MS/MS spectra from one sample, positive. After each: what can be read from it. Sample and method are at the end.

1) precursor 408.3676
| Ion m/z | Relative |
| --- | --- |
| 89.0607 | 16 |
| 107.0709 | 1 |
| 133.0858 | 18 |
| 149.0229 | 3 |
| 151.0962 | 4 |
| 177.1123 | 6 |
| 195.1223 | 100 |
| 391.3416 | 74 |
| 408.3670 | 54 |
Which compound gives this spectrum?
Losses from the precursor: NH3 to 391.3416. Peaks explained: 391.3416 C22H47O5+, 195.1223 C8H19O5+, 151.0962 C6H15O4+. Tentatively 2-[2-[2-(2-tetradecoxyethoxy)ethoxy]ethoxy]ethanol, CCCCCCCCCCCCCCOCCOCCOCCOCCO or a related isomer (C22H46O5, [M+NH4]+). Likely class: Organooxygen compounds. Estimated probability 0.51. Elutes at 2.6 min.
Structure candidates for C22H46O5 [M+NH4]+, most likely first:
- 0.51 2-[2-[2-(2-tetradecoxyethoxy)ethoxy]ethoxy]ethanol, CCCCCCCCCCCCCCOCCOCCOCCOCCO
- 0.49 none of these

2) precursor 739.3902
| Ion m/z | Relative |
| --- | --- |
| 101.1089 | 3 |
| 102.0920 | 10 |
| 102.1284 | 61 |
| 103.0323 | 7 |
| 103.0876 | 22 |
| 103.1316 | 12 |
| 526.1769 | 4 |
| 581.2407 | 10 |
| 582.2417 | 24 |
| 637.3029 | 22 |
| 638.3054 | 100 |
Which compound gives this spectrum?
Small ions: 103.0876 C4H11N2O+, 102.1284 C6H16N+, 102.0920 C5H12NO+. Formula: undetermined. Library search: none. Elutes at 2.6 min.

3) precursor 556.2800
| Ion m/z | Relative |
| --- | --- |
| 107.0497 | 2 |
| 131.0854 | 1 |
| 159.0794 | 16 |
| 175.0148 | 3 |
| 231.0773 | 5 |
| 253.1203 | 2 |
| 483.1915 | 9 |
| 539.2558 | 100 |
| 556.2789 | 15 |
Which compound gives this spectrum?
Losses from the precursor: NH3 to 539.2558. Ranked ion formulas (unconfirmed): C33H38N3O5+, score 0.34. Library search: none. Elutes at 2.9 min.

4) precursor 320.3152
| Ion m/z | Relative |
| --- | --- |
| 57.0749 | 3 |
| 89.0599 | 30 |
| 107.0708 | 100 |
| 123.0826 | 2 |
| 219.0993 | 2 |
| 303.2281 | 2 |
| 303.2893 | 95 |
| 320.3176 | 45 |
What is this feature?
Losses from the precursor: NH3 to 303.2893. Tentatively 2-(2-tetradecoxyethoxy)ethanol, CCCCCCCCCCCCCCOCCOCCO or a related isomer (C18H38O3, [M+NH4]+). Estimated probability 0.62. Elutes at 2.9 min.
Structure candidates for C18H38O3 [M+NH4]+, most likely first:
- 0.62 2-(2-tetradecoxyethoxy)ethanol, CCCCCCCCCCCCCCOCCOCCO
- 0.38 none of these

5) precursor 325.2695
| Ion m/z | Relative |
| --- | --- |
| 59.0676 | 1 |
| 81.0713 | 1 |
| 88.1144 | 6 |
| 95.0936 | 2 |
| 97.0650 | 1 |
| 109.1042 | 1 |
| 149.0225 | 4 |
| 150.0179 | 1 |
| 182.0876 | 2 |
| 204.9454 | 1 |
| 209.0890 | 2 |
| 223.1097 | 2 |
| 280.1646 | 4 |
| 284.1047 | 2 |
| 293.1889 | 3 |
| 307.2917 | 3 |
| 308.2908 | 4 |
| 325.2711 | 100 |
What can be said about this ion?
Tentative composition C18H38NaO3+. Another ion of the same compound would help confirm this. Elutes at 2.9 min.

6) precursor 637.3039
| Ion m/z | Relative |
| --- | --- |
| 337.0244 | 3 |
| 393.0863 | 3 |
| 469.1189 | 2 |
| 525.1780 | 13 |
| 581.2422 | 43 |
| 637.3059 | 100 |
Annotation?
Losses from the precursor: C4H8 to 581.2422. Tentative composition C33H51O8P2+. Another ion of the same compound would help confirm this. Estimated probability 0.76. Elutes at 2.8 min.

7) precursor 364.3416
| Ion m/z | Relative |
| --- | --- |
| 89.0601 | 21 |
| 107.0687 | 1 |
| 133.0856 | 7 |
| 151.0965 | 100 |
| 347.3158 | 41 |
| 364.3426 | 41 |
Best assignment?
Losses from the precursor: NH3 to 347.3158. [M+NH4]+ of C20H42O4; probably 2-[2-(2-tetradecoxyethoxy)ethoxy]ethanol, CCCCCCCCCCCCCCOCCOCCOCCO or a near isomer. Likely class: Organooxygen compounds. Estimated probability 0.72. Elutes at 2.7 min.
Structure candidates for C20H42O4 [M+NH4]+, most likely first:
- 0.72 2-[2-(2-tetradecoxyethoxy)ethoxy]ethanol, CCCCCCCCCCCCCCOCCOCCOCCO
- 0.28 none of these

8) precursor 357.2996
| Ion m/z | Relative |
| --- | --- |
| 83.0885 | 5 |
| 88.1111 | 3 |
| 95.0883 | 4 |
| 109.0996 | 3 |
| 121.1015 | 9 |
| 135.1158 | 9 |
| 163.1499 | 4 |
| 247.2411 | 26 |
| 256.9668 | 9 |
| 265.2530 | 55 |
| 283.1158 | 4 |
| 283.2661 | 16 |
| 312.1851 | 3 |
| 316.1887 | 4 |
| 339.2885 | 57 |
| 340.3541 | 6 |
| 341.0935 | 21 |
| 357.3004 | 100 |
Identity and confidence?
Losses from the precursor: H2O to 339.2885. Tentatively the lipid MG 18:1 (C21H40O4, [M+H]+). Another ion of the same compound would help confirm this. Estimated probability 0.52. Elutes at 2.9 min.

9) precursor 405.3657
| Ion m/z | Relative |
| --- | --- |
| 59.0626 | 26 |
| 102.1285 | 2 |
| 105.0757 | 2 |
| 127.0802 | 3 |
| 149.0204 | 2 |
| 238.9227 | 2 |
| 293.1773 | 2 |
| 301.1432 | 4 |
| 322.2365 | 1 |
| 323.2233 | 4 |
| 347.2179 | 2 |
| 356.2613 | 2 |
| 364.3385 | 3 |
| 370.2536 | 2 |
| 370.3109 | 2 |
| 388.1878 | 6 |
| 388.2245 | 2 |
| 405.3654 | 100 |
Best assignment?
Small ions: 102.1285 C6H16N+. Formula: undetermined. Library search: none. Elutes at 2.8 min.

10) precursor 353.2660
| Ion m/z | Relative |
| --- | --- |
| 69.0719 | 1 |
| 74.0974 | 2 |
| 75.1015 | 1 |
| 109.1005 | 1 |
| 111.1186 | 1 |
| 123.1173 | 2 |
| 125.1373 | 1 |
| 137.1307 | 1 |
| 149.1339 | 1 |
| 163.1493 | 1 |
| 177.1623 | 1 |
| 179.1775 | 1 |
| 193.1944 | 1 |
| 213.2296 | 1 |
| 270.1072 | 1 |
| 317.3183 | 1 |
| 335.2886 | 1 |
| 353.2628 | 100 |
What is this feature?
Small ions: 123.1173 C9H15+, 74.0974 C4H12N+. Formula: undetermined. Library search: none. Elutes at 2.8 min.

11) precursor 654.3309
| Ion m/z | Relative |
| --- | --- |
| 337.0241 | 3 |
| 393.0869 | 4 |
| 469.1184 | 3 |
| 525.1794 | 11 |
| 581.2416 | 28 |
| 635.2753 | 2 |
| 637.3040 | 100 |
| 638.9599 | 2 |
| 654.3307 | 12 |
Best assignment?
Losses from the precursor: NH3 to 637.3040. Tentatively CC(C)(C)c1ccc(OP2(=O)OCC3(CO2)COP(=O)(Oc2ccc(C(C)(C)C)cc2C(C)(C)C)OC3)c(C(C)(C)C)c1 (C33H50O8P2, [M+NH4]+). Estimated probability 0.63. Elutes at 2.6 min.
Structure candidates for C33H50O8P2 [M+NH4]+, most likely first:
- 0.63 CC(C)(C)c1ccc(OP2(=O)OCC3(CO2)COP(=O)(Oc2ccc(C(C)(C)C)cc2C(C)(C)C)OC3)c(C(C)(C)C)c1
- 0.37 none of these

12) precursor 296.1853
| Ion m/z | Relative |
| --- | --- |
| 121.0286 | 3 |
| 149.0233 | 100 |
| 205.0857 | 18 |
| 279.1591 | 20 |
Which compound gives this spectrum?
Losses from the precursor: NH3 to 279.1591. Main product ions: 279.1591 C16H23O4+, 149.0233 C8H5O3+. [M+NH4]+ of C16H22O4; probably Dibutyl phthalate, CCCCOC(=O)c1ccccc1C(=O)OCCCC or a near isomer. Likely class: Benzene and substituted derivatives. Estimated probability 0.90. Elutes at 2.8 min.
Structure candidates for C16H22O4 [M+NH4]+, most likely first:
- 0.45 Dibutyl phthalate, CCCCOC(=O)c1ccccc1C(=O)OCCCC
- 0.03 Diisobutyl phthalate, CC(C)COC(=O)c1ccccc1C(=O)OCC(C)C
- 0.52 none of these

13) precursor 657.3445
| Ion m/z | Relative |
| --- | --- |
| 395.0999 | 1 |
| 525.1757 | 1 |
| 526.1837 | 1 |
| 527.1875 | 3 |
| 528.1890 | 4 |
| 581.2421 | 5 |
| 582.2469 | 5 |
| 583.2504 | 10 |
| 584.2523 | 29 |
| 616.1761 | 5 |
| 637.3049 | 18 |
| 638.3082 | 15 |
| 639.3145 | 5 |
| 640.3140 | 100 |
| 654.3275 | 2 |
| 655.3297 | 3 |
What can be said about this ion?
Ranked ion formulas (unconfirmed): C36H48F3N4O2S+, score 0.66; C28H53N2O15+, score 0.21; C41H45N4O4+, score 0.12. If C36H48F3N4O2S+: fragments: 640.3140 C36H45F3N3O2S+, 584.2523 C32H37F3N3O2S+, 528.1890 C28H29F3N3O2S+. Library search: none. Elutes at 2.6 min.

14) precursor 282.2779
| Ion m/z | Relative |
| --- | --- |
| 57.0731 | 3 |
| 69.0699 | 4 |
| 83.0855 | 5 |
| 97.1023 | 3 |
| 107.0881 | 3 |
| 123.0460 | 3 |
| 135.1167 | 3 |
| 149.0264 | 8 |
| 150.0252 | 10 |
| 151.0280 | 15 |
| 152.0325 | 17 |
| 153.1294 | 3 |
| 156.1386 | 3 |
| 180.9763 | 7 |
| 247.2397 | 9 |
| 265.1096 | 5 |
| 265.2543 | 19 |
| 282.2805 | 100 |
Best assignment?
Losses from the precursor: H2O + NH3 to 247.2397. Tentative composition C18H36NO+. Elutes at 2.7 min.

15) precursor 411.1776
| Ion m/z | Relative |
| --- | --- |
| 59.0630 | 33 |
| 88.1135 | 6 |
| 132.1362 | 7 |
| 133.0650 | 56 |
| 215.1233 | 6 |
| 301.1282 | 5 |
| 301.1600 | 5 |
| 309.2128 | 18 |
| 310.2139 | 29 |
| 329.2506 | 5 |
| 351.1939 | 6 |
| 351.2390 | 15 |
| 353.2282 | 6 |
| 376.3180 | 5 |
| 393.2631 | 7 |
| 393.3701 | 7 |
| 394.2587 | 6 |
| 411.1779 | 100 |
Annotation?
Tentative composition C22H28NaO6+. Elutes at 2.8 min.

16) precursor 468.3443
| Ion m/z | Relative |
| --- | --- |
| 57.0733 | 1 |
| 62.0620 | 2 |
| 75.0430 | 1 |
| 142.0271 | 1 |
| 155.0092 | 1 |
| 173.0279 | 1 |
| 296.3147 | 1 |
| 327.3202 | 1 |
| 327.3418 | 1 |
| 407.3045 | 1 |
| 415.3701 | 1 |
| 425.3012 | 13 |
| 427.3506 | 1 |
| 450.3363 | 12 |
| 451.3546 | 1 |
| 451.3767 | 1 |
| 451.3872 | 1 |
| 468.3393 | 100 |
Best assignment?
Losses from the precursor: H2O to 450.3363. Small ions: 75.0430 C3H7O2+. Ranked ion formulas (unconfirmed): C23H51NO6P+, score 0.67. If right, neutral C23H50NO6P, [M+H]+. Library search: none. Elutes at 3.0 min.

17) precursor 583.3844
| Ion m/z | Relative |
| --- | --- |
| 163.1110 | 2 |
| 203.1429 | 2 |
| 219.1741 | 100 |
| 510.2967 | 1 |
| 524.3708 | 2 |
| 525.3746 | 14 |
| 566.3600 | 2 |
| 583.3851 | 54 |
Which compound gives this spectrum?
Tentative composition C33H51N4O5+. Estimated probability 0.57. Elutes at 2.5 min.
Structure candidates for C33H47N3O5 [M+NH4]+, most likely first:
- 0.46 CC(C)(C)c1cc(Cn2c(=O)[nH]c(=O)n(Cc3cc(C(C)(C)C)c(O)c(C(C)(C)C)c3)c2=O)cc(C(C)(C)C)c1O
- 0.54 none of these

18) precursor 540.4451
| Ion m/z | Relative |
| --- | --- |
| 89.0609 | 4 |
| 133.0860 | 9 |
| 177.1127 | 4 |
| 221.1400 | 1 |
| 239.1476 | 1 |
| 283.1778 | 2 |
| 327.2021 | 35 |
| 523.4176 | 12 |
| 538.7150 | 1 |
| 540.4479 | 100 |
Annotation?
Losses from the precursor: NH3 to 523.4176. Peaks explained: 523.4176 C28H59O8+, 327.2021 C14H31O8+. Ion C28H62NO8+, likely [M+NH4]+ of C28H58O8; structure open. Estimated probability 0.87. Elutes at 2.5 min.
Structure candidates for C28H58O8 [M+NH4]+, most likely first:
- 0.26 CCCCCCCCCCCCCCOCCOCCOCCOCCOCCOCCOCCO
- 0.06 CCCCCCCCCCCCC(C)OCCOCCOCCOCCOCCOCCOCCO (in silico)
- 0.68 none of these

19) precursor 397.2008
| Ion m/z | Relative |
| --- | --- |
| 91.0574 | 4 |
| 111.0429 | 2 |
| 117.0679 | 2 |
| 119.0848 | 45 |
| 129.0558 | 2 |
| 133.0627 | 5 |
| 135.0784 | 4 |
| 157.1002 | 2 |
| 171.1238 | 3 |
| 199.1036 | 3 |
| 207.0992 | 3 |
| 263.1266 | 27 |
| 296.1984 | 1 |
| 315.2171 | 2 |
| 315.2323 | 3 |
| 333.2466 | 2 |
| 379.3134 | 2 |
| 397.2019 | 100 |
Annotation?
Tentative composition C24H29O5+. The call may need more than this one scan. Estimated probability 0.63. Elutes at 2.6 min.

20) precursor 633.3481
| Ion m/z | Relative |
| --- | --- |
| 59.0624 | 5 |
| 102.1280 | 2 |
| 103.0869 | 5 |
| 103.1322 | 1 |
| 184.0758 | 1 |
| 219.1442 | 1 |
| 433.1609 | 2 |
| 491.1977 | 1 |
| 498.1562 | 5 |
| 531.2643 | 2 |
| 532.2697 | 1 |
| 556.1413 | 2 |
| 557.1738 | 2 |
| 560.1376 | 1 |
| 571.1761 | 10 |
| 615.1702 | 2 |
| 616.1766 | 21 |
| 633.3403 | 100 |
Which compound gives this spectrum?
Small ions: 103.0869 C4H11N2O+, 102.1280 C6H16N+. Formula: undetermined. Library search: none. Elutes at 2.9 min.

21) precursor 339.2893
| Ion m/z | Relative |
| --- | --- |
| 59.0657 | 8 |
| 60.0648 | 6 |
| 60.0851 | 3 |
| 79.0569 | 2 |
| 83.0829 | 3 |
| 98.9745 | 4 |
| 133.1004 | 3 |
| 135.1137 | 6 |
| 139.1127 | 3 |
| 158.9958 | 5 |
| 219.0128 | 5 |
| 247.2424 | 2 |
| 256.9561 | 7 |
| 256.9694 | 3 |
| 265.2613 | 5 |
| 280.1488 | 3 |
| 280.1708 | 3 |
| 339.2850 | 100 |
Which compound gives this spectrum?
Small ions: 139.1127 C9H15O+. Formula: undetermined. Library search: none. Elutes at 2.9 min.

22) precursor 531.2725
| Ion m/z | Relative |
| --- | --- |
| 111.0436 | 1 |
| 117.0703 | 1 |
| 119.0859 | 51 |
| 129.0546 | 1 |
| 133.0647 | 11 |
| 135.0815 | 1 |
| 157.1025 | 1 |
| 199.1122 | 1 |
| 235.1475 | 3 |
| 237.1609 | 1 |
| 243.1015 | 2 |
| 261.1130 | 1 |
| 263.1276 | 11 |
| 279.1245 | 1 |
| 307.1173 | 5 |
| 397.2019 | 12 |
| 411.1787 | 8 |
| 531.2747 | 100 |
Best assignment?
Small ions: 119.0859 C9H11+. Ranked ion formulas (unconfirmed): C33H39O6+, score 0.38; C26H44O9P+, score 0.32. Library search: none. Elutes at 2.9 min.

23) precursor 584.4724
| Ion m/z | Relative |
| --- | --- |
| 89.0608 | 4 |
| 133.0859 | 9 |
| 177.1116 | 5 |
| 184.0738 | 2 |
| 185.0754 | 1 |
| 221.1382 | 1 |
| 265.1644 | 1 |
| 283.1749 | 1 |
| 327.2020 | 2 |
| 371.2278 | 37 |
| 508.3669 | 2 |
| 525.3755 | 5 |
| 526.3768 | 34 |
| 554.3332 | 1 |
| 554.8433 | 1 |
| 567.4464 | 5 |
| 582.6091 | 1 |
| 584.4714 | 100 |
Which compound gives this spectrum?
Losses from the precursor: NH3 to 567.4464. Fragment formulas: 567.4464 C30H63O9+, 371.2278 C16H35O9+, 327.2020 C14H31O8+, 177.1116 C8H17O4+, 133.0859 C6H13O3+, 89.0608 C4H9O2+. Tentatively CCCCCCCCCCCCCCOCCOCCOCCOCCOCCOCCOCCOCCO or a related isomer (C30H62O9, [M+NH4]+). Likely class: Organooxygen compounds. Estimated probability 0.51. Elutes at 2.3 min.
Structure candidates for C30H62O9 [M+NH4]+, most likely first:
- 0.39 CCCCCCCCCCCCCCOCCOCCOCCOCCOCCOCCOCCOCCO
- 0.05 CCCCCCCCCCCCC(C)OCCOCCOCCOCCOCCOCCOCCOCCO (in silico)
- 0.56 none of these

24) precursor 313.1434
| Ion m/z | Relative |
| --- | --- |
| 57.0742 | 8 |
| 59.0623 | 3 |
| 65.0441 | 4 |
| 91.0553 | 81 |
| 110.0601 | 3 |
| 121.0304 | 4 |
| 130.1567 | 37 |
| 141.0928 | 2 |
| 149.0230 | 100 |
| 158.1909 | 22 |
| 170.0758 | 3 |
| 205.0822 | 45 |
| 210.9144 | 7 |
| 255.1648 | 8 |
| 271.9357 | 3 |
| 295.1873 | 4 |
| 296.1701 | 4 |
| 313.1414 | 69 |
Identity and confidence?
Tentative composition C19H21O4+. The call may need more than this one scan. Estimated probability 0.67. Elutes at 3.0 min.
Structure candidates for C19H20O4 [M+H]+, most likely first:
- 0.56 Benzyl butyl phthalate, CCCCOC(=O)c1ccccc1C(=O)OCc1ccccc1
- 0.44 none of these

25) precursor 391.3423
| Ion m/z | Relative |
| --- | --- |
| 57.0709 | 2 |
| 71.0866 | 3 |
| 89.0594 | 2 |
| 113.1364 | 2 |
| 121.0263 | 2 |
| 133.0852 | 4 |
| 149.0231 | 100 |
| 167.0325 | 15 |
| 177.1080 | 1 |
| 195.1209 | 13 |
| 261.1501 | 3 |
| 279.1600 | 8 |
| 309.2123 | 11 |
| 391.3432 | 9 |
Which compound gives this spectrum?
Tentative composition C22H47O5+. The call may need more than this one scan. Elutes at 2.7 min.

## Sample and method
Organism or sample type: Mus musculus
Strain: C57BL/6
Treatment: high-fat diet plus streptozotocin
Time: 16 weeks of age
Material: plasma
Project: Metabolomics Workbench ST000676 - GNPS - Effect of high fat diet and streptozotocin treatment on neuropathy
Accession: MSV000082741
